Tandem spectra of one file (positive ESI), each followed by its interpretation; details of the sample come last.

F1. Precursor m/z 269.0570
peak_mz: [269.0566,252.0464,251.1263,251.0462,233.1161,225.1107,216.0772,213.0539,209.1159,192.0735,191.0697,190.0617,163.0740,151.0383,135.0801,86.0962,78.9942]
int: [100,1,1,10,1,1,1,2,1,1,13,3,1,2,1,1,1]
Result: C13H14ClO4+; most likely C13H13ClO4 as [M+H]+. No structure assigned. Likely class: Benzopyrans. Confidence 0.89. Eluted at 3.7 min.
Candidates for C13H13ClO4 [M+H]+, with the chance of each: 0.05 Cc1cc(O)c2c(=O)cc(CC(O)CCl)oc2c1 (in silico) | 0.05 Cc1cc(O)cc2oc(CC(O)CCl)cc(=O)c12 (in silico) | 0.90 not listed
Peaks: 269.0566: C13H14ClO4+ (precursor) | 251.0462: C13H12ClO3+ | 191.0697: C11H11O3+ | 190.0617: C11H10O3+• | 163.0740: C10H11O2+ | 151.0383: C8H7O3+ | 135.0801: C9H11O+

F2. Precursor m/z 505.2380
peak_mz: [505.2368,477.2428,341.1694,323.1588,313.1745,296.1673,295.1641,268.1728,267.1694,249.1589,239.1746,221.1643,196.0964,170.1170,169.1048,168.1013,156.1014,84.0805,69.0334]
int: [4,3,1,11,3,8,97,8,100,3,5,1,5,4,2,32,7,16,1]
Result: Tentative formulas, best first: C22H37N2O11+ (88% of fragment height); C23H41N2O6S2+ (98% of fragment height). Under C22H37N2O11+: assigned ions: 323.1588 C16H23N2O5+, 295.1641 C15H23N2O4+, 267.1694 C14H23N2O3+, 239.1746 C13H23N2O2+, 196.0964 C10H14NO3+, 170.1170 C9H16NO2+, 168.1013 C9H14NO2+, 156.1014 C8H14NO2+, 84.0805 C5H10N+. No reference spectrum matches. Eluted at 3.8 min.

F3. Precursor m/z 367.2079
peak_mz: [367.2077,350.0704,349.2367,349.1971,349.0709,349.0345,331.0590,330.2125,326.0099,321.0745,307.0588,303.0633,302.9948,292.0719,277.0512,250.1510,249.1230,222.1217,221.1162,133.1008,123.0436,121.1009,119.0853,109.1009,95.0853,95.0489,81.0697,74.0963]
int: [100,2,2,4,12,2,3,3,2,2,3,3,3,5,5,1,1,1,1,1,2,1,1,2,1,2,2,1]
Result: Ion formula probably C18H32NaO6+. A better scan would help confirm this. Eluted at 3.8 min.

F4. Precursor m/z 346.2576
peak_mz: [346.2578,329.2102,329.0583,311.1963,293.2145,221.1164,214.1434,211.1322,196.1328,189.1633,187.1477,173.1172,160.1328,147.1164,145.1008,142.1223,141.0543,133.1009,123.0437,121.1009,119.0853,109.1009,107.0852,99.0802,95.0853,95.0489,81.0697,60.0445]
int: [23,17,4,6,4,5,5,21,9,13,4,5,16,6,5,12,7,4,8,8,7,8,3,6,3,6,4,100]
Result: Ion formula probably C18H36NO5+. A better scan would help confirm this. Confidence 0.74. Eluted at 3.9 min.
Candidates for C18H35NO5 [M+H]+, with the chance of each: 0.13 Curvularide A, CCC(O)CC(C)C(O)C(C)(O)C=CC(=O)NC(CO)C(C)CC | 0.87 not listed
Peaks: 346.2578: C18H36NO5+ (precursor) | 214.1434: C11H20NO3+ | 189.1633: C14H21+ | 187.1477: C14H19+ | 173.1172: C9H17O3+ | 160.1328: C8H18NO2+ | 147.1164: C11H15+ | 145.1008: C11H13+ | 142.1223: C8H16NO+ | 141.0543: C7H9O3+ | 133.1009: C10H13+ | 123.0437: C7H7O2+ | 119.0853: C9H11+ | 109.1009: C8H13+ | 99.0802: C6H11O+ | 95.0489: C6H7O+ | 81.0697: C6H9+ | 60.0445: C2H6NO+

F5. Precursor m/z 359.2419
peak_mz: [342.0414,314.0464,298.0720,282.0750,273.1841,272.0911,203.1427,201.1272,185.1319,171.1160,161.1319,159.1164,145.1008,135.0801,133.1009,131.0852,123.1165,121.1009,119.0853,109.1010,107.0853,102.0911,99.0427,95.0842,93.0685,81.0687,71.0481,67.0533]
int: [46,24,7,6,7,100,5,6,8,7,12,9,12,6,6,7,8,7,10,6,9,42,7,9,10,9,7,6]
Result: Ion formula probably C19H35O6+. Another ion of the same compound would help confirm this. Much of the strong signal is not assigned to this ion. Eluted at 3.9 min.

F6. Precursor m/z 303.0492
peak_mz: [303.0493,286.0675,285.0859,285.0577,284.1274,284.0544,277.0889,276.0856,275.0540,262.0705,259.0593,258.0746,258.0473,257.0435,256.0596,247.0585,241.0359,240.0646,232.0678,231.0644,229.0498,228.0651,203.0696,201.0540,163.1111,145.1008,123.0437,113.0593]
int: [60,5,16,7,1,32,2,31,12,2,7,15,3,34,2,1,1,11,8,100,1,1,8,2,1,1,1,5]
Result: Composition C15H11O7+; not identified further. A better scan would help confirm this. Confidence 0.95. Eluted at 4.0 min.
Peaks: 303.0493: C15H11O7+ (precursor) | 275.0540: C14H11O6+ | 259.0593: C14H11O5+ | 257.0435: C14H9O5+ | 231.0644: C13H11O4+ | 203.0696: C12H11O3+

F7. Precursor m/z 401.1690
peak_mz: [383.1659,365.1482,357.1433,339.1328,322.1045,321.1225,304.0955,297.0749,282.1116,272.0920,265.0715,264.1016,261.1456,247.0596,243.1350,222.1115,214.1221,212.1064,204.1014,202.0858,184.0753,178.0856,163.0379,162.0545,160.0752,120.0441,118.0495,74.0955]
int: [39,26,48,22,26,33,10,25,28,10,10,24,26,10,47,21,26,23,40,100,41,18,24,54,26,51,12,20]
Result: Neutral losses: 2 H2O to 365.1482. Small ions: 118.0495 C4H8NO3+. No confident formula. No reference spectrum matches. Eluted at 4.0 min.

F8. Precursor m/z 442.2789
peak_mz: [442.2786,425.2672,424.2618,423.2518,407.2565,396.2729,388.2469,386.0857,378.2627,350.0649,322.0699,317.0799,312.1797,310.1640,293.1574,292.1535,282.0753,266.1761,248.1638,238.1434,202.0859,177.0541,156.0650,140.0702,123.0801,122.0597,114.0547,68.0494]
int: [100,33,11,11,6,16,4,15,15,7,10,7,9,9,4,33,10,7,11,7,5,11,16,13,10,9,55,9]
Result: Ion formula probably C23H40NO7+. A better scan would help confirm this. Confidence 0.70. Eluted at 4.0 min.
Peaks: 442.2786: C23H40NO7+ (precursor) | 396.2729: C22H38NO5+ | 388.2469: C23H34NO4+ | 378.2627: C22H36NO4+ | 312.1797: C16H26NO5+ | 310.1640: C16H24NO5+ | 248.1638: C15H22NO2+ | 238.1434: C13H20NO3+ | 202.0859: C12H12NO2+ | 177.0541: C10H9O3+ | 156.0650: C7H10NO3+ | 140.0702: C7H10NO2+ | 123.0801: C8H11O+ | 122.0597: C7H8NO+ | 114.0547: C5H8NO2+ | 68.0494: C4H6N+

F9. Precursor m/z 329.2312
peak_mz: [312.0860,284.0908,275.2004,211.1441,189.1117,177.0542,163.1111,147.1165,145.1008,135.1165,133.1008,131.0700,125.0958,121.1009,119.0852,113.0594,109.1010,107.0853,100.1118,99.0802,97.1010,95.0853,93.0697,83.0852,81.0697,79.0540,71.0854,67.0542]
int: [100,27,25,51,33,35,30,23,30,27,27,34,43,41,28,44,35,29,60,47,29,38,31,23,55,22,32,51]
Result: Ion formula probably C18H33O5+. Confidence 0.86. Eluted at 4.0 min.
Peaks: 275.2004: C18H27O2+ | 189.1117: C9H17O4+ | 163.1111: C11H15O+ | 147.1165: C11H15+ | 145.1008: C11H13+ | 135.1165: C10H15+ | 133.1008: C10H13+ | 131.0700: C6H11O3+ | 125.0958: C8H13O+ | 119.0852: C9H11+ | 113.0594: C6H9O2+ | 109.1010: C8H13+ | 107.0853: C8H11+ | 99.0802: C6H11O+ | 97.1010: C7H13+ | 95.0853: C7H11+ | 93.0697: C7H9+ | 83.0852: C6H11+ | 81.0697: C6H9+ | 79.0540: C6H7+ | 71.0854: C5H11+ | 67.0542: C5H7+

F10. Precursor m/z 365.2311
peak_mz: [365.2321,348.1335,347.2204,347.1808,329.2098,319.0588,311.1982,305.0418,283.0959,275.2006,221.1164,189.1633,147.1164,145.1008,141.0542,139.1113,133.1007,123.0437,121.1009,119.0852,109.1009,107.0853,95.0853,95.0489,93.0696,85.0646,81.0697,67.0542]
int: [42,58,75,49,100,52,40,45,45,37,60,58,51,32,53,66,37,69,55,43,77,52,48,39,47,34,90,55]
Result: C21H33O5+; most likely C21H32O5 as [M+H]+. No structure assigned. Likely class: Prenol lipids. Confidence 0.77. Eluted at 4.0 min.
Peaks: 365.2321: C21H33O5+ (precursor) | 347.2204: C21H31O4+ | 329.2098: C21H29O3+ | 275.2006: C18H27O2+ | 221.1164: C13H17O3+ | 189.1633: C14H21+ | 147.1164: C11H15+ | 145.1008: C11H13+ | 141.0542: C7H9O3+ | 139.1113: C9H15O+ | 133.1007: C10H13+ | 123.0437: C7H7O2+ | 119.0852: C9H11+ | 109.1009: C8H13+ | 107.0853: C8H11+ | 95.0853: C7H11+ | 95.0489: C6H7O+ | 93.0696: C7H9+ | 85.0646: C5H9O+ | 81.0697: C6H9+ | 67.0542: C5H7+

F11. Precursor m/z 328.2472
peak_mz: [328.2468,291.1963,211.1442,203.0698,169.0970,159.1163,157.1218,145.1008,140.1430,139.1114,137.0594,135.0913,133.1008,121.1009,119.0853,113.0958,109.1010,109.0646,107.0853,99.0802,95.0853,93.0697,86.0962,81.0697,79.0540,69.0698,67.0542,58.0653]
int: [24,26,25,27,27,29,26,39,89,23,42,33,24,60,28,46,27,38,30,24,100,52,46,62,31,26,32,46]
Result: Ion formula probably C18H34NO4+. Confidence 0.83. Eluted at 4.1 min.
Peaks: 328.2468: C18H34NO4+ (precursor) | 159.1163: C12H15+ | 157.1218: C9H17O2+ | 145.1008: C11H13+ | 140.1430: C9H18N+ | 139.1114: C9H15O+ | 137.0594: C8H9O2+ | 133.1008: C10H13+ | 119.0853: C9H11+ | 113.0958: C7H13O+ | 109.1010: C8H13+ | 109.0646: C7H9O+ | 107.0853: C8H11+ | 99.0802: C6H11O+ | 95.0853: C7H11+ | 93.0697: C7H9+ | 86.0962: C5H12N+ | 81.0697: C6H9+ | 79.0540: C6H7+ | 69.0698: C5H9+ | 67.0542: C5H7+ | 58.0653: C3H8N+

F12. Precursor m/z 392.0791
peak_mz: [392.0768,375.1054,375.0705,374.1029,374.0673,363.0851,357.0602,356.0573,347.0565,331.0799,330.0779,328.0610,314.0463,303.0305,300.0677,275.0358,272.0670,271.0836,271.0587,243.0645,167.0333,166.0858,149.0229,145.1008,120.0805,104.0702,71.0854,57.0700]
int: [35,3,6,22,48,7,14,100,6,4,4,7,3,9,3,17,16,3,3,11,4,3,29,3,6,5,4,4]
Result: Ion formula probably C18H18NO7S+. Confidence 0.59. Eluted at 4.1 min.
Peaks: 392.0768: C18H18NO7S+ (precursor) | 374.0673: C18H16NO6S+ | 356.0573: C18H14NO5S+ | 347.0565: C17H15O6S+ | 303.0305: C15H11O5S+ | 275.0358: C14H11O4S+ | 272.0670: C15H12O5+• | 243.0645: C14H11O4+ | 149.0229: C8H5O3+ | 120.0805: C8H10N+ | 104.0702: C4H10NO2+ | 71.0854: C5H11+

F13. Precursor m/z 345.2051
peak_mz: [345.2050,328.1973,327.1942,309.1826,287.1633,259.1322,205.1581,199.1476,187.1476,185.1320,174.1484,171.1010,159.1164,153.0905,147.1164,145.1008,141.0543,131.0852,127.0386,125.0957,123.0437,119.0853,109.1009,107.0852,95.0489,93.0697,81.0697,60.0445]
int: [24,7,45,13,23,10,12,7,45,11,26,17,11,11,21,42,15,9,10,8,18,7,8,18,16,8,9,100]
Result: Composition C21H29O4+; not identified further. Confidence 1.00. Eluted at 4.2 min.
Peaks: 345.2050: C21H29O4+ (precursor) | 327.1942: C21H27O3+ | 287.1633: C18H23O3+ | 259.1322: C16H19O3+ | 205.1581: C14H21O+ | 199.1476: C15H19+ | 187.1476: C14H19+ | 185.1320: C14H17+ | 171.1010: C9H15O3+ | 159.1164: C12H15+ | 153.0905: C9H13O2+ | 147.1164: C11H15+ | 145.1008: C11H13+ | 141.0543: C7H9O3+ | 131.0852: C10H11+ | 127.0386: C6H7O3+ | 125.0957: C8H13O+ | 123.0437: C7H7O2+ | 119.0853: C9H11+ | 109.1009: C8H13+ | 107.0852: C8H11+ | 95.0489: C6H7O+ | 93.0697: C7H9+ | 81.0697: C6H9+

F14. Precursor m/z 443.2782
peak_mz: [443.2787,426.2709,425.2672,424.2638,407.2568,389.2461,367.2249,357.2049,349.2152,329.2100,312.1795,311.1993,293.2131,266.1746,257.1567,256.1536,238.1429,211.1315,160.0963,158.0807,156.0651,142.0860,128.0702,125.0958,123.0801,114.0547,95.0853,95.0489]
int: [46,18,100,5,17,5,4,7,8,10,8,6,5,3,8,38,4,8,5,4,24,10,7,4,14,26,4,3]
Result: Ion formula probably C27H39O5+. Confidence 0.83. Eluted at 4.2 min.
Candidates for C27H38O5 [M+H]+, with the chance of each: 0.10 Muzanzagenin, CC1CCC2(OC1)OC1CC3C4=CCC5=CC(=O)C(O)CC5(C)C4CC(O)C3(C)C1C2C | 0.90 not listed
Peaks: 443.2787: C27H39O5+ (precursor) | 425.2672: C27H37O4+ | 407.2568: C27H35O3+ | 389.2461: C27H33O2+ | 357.2049: C22H29O4+ | 349.2152: C24H29O2+ | 329.2100: C21H29O3+ | 311.1993: C21H27O2+ | 211.1315: C12H19O3+ | 123.0801: C8H11O+ | 95.0853: C7H11+

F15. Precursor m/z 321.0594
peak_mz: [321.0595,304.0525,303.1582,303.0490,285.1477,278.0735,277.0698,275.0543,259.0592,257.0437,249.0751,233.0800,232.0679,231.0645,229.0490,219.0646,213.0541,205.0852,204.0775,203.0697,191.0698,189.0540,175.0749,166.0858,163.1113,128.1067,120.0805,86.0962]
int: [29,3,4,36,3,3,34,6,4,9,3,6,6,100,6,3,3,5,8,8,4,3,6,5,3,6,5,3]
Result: Tentatively alternarian acid, COc1cc(O)c(C(=O)O)c(-c2c(C)cc(C(=O)O)oc2=O)c1 or a related isomer (C15H12O8, [M+H]+). Confidence 0.55. Eluted at 4.2 min.
Candidates for C15H12O8 [M+H]+, with the chance of each: 0.10 alternarian acid, COc1cc(O)c(C(=O)O)c(-c2c(C)cc(C(=O)O)oc2=O)c1 | 0.05 Alternatain B, COc1cc(O)c(C(=O)O)c(-c2cc(=O)oc(C(=O)O)c2C)c1 | 0.85 not listed
Peaks: 321.0595: C15H13O8+ (precursor) | 303.0490: C15H11O7+ | 277.0698: C14H13O6+ | 275.0543: C14H11O6+ | 259.0592: C14H11O5+ | 257.0437: C14H9O5+ | 233.0800: C13H13O4+ | 231.0645: C13H11O4+ | 229.0490: C13H9O4+ | 205.0852: C12H13O3+ | 203.0697: C12H11O3+ | 175.0749: C11H11O2+

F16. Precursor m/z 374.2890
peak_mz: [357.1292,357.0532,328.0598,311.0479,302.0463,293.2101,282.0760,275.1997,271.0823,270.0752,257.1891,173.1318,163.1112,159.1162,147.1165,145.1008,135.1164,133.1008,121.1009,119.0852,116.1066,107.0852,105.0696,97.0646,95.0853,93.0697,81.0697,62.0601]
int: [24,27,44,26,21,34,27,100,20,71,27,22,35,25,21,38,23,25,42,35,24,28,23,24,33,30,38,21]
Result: Ion formula probably C20H40NO5+. Confidence 0.59. Eluted at 4.2 min.
Peaks: 293.2101: C18H29O3+ | 275.1997: C18H27O2+ | 257.1891: C18H25O+ | 173.1318: C13H17+ | 163.1112: C11H15O+ | 159.1162: C12H15+ | 147.1165: C11H15+ | 145.1008: C11H13+ | 135.1164: C10H15+ | 133.1008: C10H13+ | 119.0852: C9H11+ | 116.1066: C6H14NO+ | 107.0852: C8H11+ | 105.0696: C8H9+ | 97.0646: C6H9O+ | 95.0853: C7H11+ | 93.0697: C7H9+ | 81.0697: C6H9+ | 62.0601: C2H8NO+

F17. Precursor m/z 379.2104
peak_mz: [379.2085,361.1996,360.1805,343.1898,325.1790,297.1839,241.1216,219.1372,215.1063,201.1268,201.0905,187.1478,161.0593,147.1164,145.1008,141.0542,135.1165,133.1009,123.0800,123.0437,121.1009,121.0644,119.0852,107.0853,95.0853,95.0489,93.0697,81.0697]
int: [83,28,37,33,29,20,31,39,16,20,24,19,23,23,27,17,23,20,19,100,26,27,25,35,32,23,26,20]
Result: C21H31O6+; most likely C21H30O6 as [M+H]+. No structure assigned. Confidence 0.87. Eluted at 4.2 min.
Peaks: 379.2085: C21H31O6+ (precursor) | 361.1996: C21H29O5+ | 343.1898: C21H27O4+ | 325.1790: C21H25O3+ | 297.1839: C20H25O2+ | 219.1372: C14H19O2+ | 215.1063: C14H15O2+ | 201.1268: C14H17O+ | 201.0905: C13H13O2+ | 187.1478: C14H19+ | 161.0593: C10H9O2+ | 147.1164: C11H15+ | 145.1008: C11H13+ | 141.0542: C7H9O3+ | 135.1165: C10H15+ | 133.1009: C10H13+ | 123.0800: C8H11O+ | 123.0437: C7H7O2+ | 121.0644: C8H9O+ | 119.0852: C9H11+ | 107.0853: C8H11+ | 95.0853: C7H11+ | 95.0489: C6H7O+ | 93.0697: C7H9+ | 81.0697: C6H9+

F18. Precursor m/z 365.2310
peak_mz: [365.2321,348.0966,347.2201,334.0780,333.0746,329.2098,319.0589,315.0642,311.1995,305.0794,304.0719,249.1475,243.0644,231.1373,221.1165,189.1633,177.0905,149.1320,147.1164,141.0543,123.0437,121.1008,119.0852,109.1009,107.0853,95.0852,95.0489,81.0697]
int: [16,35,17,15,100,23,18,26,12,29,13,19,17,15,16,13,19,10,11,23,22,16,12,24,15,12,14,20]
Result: C21H33O5+; most likely C21H32O5 as [M+H]+. No structure assigned. Confidence 0.83. Eluted at 4.2 min.
Peaks: 365.2321: C21H33O5+ (precursor) | 347.2201: C21H31O4+ | 329.2098: C21H29O3+ | 311.1995: C21H27O2+ | 249.1475: C15H21O3+ | 231.1373: C15H19O2+ | 221.1165: C13H17O3+ | 189.1633: C14H21+ | 177.0905: C11H13O2+ | 149.1320: C11H17+ | 147.1164: C11H15+ | 141.0543: C7H9O3+ | 123.0437: C7H7O2+ | 119.0852: C9H11+ | 109.1009: C8H13+ | 107.0853: C8H11+ | 95.0852: C7H11+ | 95.0489: C6H7O+ | 81.0697: C6H9+

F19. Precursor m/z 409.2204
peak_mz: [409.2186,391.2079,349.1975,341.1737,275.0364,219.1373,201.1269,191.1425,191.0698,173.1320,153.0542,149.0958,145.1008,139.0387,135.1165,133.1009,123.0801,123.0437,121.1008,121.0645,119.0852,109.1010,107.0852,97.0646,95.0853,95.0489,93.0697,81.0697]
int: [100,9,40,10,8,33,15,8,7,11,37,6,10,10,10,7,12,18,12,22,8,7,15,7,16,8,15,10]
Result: C22H33O7+; most likely C22H32O7 as [M+H]+. No structure assigned. Confidence 0.96. Eluted at 4.3 min.
Peaks: 409.2186: C22H33O7+ (precursor) | 341.1737: C21H25O4+ | 219.1373: C14H19O2+ | 201.1269: C14H17O+ | 191.1425: C13H19O+ | 191.0698: C11H11O3+ | 173.1320: C13H17+ | 153.0542: C8H9O3+ | 149.0958: C10H13O+ | 145.1008: C11H13+ | 139.0387: C7H7O3+ | 135.1165: C10H15+ | 133.1009: C10H13+ | 123.0801: C8H11O+ | 123.0437: C7H7O2+ | 121.0645: C8H9O+ | 119.0852: C9H11+ | 109.1010: C8H13+ | 107.0852: C8H11+ | 97.0646: C6H9O+ | 95.0853: C7H11+ | 95.0489: C6H7O+ | 93.0697: C7H9+ | 81.0697: C6H9+

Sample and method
Species: Alternaria
MS platform: Q Exactive
Method: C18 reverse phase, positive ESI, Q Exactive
Time: 3 weeks
Extract: ethyl acetate
Material: fungal culture extract
Title: Chemical and Genetic Fungal Diversity
